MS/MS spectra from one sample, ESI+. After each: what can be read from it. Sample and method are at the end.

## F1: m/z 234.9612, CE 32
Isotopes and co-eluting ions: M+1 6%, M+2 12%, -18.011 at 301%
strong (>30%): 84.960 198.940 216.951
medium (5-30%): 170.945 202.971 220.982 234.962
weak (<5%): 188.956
Reads as inorganic or metal-containing ion. (p = 0.80). Retention time: 0.5 min.

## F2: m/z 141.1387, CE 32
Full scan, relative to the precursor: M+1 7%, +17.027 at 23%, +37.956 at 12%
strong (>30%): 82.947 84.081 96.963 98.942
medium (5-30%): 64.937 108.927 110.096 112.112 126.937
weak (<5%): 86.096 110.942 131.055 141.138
Tentative composition C8H17N2+. Some main peaks are unassigned, so the spectrum may be mixed. Retention time: 0.5 min.

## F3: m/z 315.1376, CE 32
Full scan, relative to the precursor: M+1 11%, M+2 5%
strong (>30%): 269.132 [C13H21N2O2S+ (CH2O2 lost)]
medium (5-30%): 84.081 [C5H10N+] 127.123 [C7H15N2+] 195.048 [C10H11O2S+]
weak (<5%): 315.138 [precursor]
Tentative composition C14H23N2O4S+. (p = 0.51). Retention time: 0.5 min.

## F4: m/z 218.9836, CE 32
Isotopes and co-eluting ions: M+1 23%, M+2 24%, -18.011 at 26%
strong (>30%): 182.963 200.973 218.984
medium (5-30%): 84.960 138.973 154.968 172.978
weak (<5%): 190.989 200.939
Reads as inorganic or metal-containing ion. (p = 0.80). Retention time: 0.5 min.

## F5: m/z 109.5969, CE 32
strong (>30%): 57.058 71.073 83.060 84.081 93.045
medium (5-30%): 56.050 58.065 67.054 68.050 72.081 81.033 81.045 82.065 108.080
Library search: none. No confident formula. The spectrum may be mixed. Retention time: 0.5 min.

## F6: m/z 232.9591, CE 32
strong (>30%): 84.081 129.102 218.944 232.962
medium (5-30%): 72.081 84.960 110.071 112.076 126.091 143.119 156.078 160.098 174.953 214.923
Reads as inorganic or metal-containing ion. This scan alone may not settle the call. (p = 0.78) The spectrum may be mixed. Retention time: 0.4 min.

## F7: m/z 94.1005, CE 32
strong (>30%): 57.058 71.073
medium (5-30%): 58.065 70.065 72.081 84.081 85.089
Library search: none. No confident formula. The spectrum may be mixed. Retention time: 0.5 min.

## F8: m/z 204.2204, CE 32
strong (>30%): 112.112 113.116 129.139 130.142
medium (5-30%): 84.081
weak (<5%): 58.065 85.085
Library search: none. No confident formula. Small ions: 129.139 C7H17N2+. The spectrum may be mixed. Retention time: 0.5 min.

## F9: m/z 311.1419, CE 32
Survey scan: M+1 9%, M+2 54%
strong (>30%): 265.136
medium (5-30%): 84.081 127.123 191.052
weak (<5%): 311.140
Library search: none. Formula candidates: C15H23N2O3S+ 0.58; C17H24ClO3+ 0.13. If right, neutral C15H22N2O3S, [M+H]+. If C15H23N2O3S+: main product ions: 265.136 C14H21N2OS+, 191.052 C11H11OS+, 127.123 C7H15N2+, 84.081 C5H10N+. Mass differences fit CH2O2 to 265.136. Retention time: 0.5 min.

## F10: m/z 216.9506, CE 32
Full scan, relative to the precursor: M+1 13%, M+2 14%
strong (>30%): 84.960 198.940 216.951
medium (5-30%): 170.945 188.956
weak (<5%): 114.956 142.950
Reads as inorganic or metal-containing ion. (p = 0.80). Retention time: 0.5 min.

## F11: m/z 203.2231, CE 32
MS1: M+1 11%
strong (>30%): 112.112 129.139 [C7H17N2+ (C3H10N2 lost)]
medium (5-30%): 84.081 [C5H10N+] 203.223 [precursor]
weak (<5%): 58.066
Ion C10H27N4+, likely [M+H]+ of C10H26N4; structure open. (p = 1.00). Retention time: 0.5 min.
Ranked candidates for C10H26N4 [M+H]+: Spermine, NCCCNCCCCNCCCN 30% | other 70%

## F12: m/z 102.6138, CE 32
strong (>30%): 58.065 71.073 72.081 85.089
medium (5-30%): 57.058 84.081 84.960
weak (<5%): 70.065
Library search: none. No confident formula. The spectrum may be mixed. Retention time: 0.5 min.

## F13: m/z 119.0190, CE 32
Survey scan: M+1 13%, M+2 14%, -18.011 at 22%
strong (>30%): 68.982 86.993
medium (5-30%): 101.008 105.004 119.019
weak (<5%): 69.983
Reads as magnesium adduct ion (MgC2H7O4+). (p = 0.95). Retention time: 0.5 min.

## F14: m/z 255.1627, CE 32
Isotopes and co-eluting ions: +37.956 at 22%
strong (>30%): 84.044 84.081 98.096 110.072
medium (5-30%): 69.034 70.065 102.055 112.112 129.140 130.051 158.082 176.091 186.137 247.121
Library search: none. No confident formula. Small ions: 112.112 C7H14N+, 110.072 C5H8N3+, 98.096 C6H12N+, 84.081 C5H10N+, 70.065 C4H8N+. Retention time: 0.4 min.

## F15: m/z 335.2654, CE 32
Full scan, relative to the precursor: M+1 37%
strong (>30%): 84.081 [C5H10N+] 112.112 [C7H14N+] 129.139 [C7H17N2+] 335.267 [precursor]
medium (5-30%): 98.097 [C6H12N+] 127.123 [C7H15N2+] 203.225 227.225 239.225 261.180 [C12H25N2O4+ (C3H10N2 lost)] 288.880 299.245 [C15H31N4O2+ (2 H2O lost)] 317.257
weak (<5%): 260.886
Ion C15H35N4O4+, likely [M+H]+ of C15H34N4O4; structure open. (p = 0.88). Retention time: 0.5 min.
Ranked candidates for C15H34N4O4 [M+H]+: NCCCNCCCCNCCCNC1OCC(O)C(O)C1O (in silico) 6% | NCCCNCCCCNCCCNC1OC(CO)C(O)C1O (in silico) 6% | other 88%

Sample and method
Species: Homo sapiens
MS platform: Thermo Q Exactive HF-X Orbitrap
Study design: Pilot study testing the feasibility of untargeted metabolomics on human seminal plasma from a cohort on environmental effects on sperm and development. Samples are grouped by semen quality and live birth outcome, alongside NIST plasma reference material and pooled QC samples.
This injection: material: seminal plasma; birth outcome: Not-live birth; clinical group: low semen quality; chromatography: Reversed phase; Acquity UPLC HSS T3 C18 (100 x 2.1mm, 1.8um)
Title: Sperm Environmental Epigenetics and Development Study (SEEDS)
